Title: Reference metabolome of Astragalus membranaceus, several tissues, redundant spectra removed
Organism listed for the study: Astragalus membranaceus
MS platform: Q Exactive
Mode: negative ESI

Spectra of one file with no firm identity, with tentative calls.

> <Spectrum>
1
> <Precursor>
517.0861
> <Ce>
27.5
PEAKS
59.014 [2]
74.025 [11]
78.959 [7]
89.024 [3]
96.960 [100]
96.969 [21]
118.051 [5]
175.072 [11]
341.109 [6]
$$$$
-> Reads as inorganic or metal-containing ion. (p = 0.80)

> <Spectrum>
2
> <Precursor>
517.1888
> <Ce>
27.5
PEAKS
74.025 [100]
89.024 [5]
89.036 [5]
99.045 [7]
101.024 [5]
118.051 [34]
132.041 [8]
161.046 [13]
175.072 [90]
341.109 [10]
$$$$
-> Low-mass fragments fit 118.051 C4H8NO3-, 99.045 C5H7O2-, 89.024 C3H5O3-, 74.025 C2H4NO2-. Formula candidates: C18H33N2O15- 0.68. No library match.

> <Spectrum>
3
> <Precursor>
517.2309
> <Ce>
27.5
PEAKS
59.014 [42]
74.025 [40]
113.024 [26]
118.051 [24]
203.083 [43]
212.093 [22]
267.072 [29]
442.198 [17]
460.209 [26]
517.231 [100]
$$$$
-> Low-mass fragments fit 118.051 C4H8NO3-, 113.024 C5H5O3-, 74.025 C2H4NO2-, 59.014 C2H3O2-. Formula candidates: C26H37N4O3S2- 0.08. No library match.

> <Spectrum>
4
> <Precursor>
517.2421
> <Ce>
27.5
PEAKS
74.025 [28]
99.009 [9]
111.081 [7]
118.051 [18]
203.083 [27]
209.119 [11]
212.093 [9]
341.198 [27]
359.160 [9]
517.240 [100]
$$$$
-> Low-mass fragments fit 118.051 C4H8NO3-, 111.081 C7H11O-, 99.009 C4H3O3-, 74.025 C2H4NO2-. Formula: undetermined. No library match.

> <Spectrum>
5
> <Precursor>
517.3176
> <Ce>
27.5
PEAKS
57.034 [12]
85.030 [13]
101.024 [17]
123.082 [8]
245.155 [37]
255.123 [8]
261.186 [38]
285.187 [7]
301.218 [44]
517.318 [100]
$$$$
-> Best ion formula, uncertain: C30H45O7-. (p = 0.72)

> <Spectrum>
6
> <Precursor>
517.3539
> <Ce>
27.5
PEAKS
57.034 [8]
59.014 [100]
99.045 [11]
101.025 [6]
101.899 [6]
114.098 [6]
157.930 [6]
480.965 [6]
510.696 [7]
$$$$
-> Best ion formula, uncertain: C31H49O6-. (p = 0.86)

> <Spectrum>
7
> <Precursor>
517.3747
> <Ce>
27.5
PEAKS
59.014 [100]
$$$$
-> Best ion formula, uncertain: C28H53O8-. (p = 0.68)

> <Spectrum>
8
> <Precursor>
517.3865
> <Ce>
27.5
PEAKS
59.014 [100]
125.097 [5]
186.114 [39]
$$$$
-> Low-mass fragments fit 59.014 C2H3O2-. Formula candidates: C27H53N2O7- 0.29. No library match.

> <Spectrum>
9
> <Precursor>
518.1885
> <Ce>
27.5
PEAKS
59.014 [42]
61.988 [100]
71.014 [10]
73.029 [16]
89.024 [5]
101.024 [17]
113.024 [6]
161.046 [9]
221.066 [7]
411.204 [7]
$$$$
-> Best ion formula, uncertain: C22H32NO13-. (p = 0.83)

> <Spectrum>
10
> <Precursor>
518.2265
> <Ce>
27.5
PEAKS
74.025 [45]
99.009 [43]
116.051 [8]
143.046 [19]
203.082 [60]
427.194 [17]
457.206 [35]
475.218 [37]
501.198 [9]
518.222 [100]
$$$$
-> Low-mass fragments fit 143.046 C5H7N2O3-, 116.051 C8H6N-, 99.009 C4H3O3-, 74.025 C2H4NO2-. Formula: undetermined. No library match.

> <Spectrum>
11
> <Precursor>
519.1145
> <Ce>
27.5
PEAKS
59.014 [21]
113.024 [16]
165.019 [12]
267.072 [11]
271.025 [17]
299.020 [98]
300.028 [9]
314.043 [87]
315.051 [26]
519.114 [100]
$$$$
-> Tentatively isorhamnetin 3-(6''-acetylgalactoside), COc1cc(-c2oc3cc(O)cc(O)c3c(=O)c2OC2OC(COC(C)=O)C(O)C(O)C2O)ccc1O or a related isomer (C24H24O13, [M-H]-). Likely class: Flavonoids. (p = 0.52).
Candidates for C24H24O13 [M-H]-, with the chance of each: isorhamnetin 3-(6''-acetylgalactoside), COc1cc(-c2oc3cc(O)cc(O)c3c(=O)c2OC2OC(COC(C)=O)C(O)C(O)C2O)ccc1O, p=0.19; none of these, p=0.81

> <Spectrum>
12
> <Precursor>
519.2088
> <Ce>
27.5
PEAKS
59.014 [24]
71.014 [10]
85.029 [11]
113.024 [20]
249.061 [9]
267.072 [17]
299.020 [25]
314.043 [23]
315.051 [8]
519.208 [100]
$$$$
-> Likely formula C23H36O13 ([M-H]-, ion C23H35O13-). (p = 0.95)

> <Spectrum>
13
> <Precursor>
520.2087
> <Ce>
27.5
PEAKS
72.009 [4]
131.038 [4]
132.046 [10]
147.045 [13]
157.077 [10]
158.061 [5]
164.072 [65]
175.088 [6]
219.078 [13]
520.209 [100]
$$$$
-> Low-mass fragments fit 157.077 C10H9N2-, 72.009 C2H2NO2-. Formula candidates: C28H30N3O7- 0.76. The first would be C28H31N3O7 as [M-H]-. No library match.

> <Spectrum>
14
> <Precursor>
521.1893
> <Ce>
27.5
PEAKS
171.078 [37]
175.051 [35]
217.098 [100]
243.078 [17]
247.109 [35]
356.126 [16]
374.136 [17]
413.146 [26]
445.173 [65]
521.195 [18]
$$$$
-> Low-mass fragments fit 171.078 C7H11N2O3-. Formula candidates: C23H29N4O10- 0.09. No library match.

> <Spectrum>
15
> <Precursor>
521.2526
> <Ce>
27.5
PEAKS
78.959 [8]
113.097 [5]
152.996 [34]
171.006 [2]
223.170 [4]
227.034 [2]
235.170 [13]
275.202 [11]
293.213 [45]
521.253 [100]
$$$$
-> A weak lead: LPG 18:3;O, C24H43O10P, [M-H]-. (p = 0.87)

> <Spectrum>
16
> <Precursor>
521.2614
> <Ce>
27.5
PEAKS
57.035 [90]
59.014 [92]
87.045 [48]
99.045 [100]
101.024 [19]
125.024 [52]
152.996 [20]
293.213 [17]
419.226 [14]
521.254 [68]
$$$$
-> Low-mass fragments fit 125.024 C6H5O3-, 101.024 C4H5O3-, 99.045 C5H7O2-, 87.045 C4H7O2-, 59.014 C2H3O2-, 57.035 C3H5O-. Formula: undetermined. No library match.

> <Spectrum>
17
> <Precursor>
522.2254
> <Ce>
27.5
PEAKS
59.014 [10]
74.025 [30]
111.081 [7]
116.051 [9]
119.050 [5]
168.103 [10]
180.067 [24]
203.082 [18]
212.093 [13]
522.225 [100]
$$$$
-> Low-mass fragments fit 116.051 C8H6N-, 111.081 C7H11O-, 74.025 C2H4NO2-, 59.014 C2H3O2-. Formula: undetermined. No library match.

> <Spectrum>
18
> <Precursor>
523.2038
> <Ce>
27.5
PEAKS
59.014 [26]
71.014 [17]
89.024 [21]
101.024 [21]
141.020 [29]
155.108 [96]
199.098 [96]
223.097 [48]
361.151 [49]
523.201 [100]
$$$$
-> Precursor loses C6H10O5 to 361.151, C12H20O10 to 199.098. Low-mass fragments fit 155.108 C9H15O2-, 141.020 C6H5O4-, 101.024 C4H5O3-, 89.024 C3H5O3-, 71.014 C3H3O2-, 59.014 C2H3O2-. Formula candidates: C23H31N4O10- 0.09. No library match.

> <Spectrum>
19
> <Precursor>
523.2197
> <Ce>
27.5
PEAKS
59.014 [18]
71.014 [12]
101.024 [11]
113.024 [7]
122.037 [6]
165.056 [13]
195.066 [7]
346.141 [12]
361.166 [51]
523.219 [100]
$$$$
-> Precursor loses C6H10O5 to 361.166. Tentatively Secoisolariciresinol monoglucoside, COc1cc(CC(CO)C(COC2OC(CO)C(O)C(O)C2O)Cc2ccc(O)c(OC)c2)ccc1O or a related isomer (C26H36O11, [M-H]-). Likely class: Lignan glycosides. (p = 0.55).
Candidates for C26H36O11 [M-H]-, with the chance of each: Secoisolariciresinol monoglucoside, COc1cc(CC(CO)C(COC2OC(CO)C(O)C(O)C2O)Cc2ccc(O)c(OC)c2)ccc1O, p=0.55; none of these, p=0.45

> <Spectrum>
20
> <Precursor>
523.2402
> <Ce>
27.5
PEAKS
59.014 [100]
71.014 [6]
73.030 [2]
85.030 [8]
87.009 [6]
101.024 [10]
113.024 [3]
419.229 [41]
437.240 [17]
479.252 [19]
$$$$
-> Precursor loses CO2 to 479.252, C3H2O3 to 437.240. Best ion formula, uncertain: C23H39O13-. (p = 0.81)

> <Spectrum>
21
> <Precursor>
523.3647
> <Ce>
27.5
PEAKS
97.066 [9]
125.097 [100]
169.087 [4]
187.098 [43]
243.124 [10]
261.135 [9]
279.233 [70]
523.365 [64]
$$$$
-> Best ion formula, uncertain: C30H51O7-.

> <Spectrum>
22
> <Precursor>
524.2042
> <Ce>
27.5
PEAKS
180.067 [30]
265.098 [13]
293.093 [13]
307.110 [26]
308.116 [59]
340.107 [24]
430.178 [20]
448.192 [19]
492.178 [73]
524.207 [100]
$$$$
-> Precursor loses CH4O to 492.178. Formula: undetermined. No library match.

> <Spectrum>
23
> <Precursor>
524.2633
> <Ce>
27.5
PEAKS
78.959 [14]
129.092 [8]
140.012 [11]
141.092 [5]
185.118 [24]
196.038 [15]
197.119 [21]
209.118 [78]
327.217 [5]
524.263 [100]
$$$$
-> Best ion formula, uncertain: C23H43NO10P-. (p = 0.51)

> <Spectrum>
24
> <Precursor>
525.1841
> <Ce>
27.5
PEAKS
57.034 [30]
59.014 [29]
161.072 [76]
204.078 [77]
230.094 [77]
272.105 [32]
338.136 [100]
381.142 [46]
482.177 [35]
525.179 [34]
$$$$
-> Low-mass fragments fit 59.014 C2H3O2-, 57.034 C3H5O-. Formula: undetermined. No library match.

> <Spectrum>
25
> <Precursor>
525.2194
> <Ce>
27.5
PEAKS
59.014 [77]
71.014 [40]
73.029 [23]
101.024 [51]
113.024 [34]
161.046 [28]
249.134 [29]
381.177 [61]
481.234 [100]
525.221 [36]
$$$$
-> Likely formula C22H38O14 ([M-H]-, ion C22H37O14-). (p = 0.94)

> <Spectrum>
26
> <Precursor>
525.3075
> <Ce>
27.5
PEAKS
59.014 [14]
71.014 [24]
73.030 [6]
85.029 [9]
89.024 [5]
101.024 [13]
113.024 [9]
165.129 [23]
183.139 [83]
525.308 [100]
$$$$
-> Likely formula C28H46O9 ([M-H]-, ion C28H45O9-). (p = 0.76).
Candidates for C28H46O9 [M-H]-, with the chance of each: Satosporin B, CC1CC(C)C2C(C1)C(=O)C(C)C1C(C)CC(C)C(C(C)OC3OC(CO)C(O)C(O)C3O)OC(=O)C12, p=0.17; none of these, p=0.83

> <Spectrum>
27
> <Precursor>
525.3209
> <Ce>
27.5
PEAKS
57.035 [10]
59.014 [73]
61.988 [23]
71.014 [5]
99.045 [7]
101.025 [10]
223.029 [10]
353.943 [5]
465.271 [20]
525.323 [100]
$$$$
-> Low-mass fragments fit 101.025 C4H5O3-, 99.045 C5H7O2-, 71.014 C3H3O2-, 59.014 C2H3O2-, 57.035 C3H5O-. Formula: undetermined. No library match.

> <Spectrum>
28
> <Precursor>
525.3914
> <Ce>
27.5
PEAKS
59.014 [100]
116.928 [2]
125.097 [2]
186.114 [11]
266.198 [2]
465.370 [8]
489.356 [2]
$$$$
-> Best ion formula, uncertain: C29H53N2O6-. (p = 0.69)

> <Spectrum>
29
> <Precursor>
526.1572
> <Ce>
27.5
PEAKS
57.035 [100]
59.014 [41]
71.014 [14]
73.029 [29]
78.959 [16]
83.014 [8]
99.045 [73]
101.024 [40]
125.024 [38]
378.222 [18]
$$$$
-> Best ion formula, uncertain: C23H28NO13-. (p = 0.58)

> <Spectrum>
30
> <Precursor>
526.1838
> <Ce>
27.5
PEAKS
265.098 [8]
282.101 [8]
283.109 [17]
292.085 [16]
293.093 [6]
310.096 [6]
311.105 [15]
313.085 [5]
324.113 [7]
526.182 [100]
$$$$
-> Formula: undetermined. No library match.
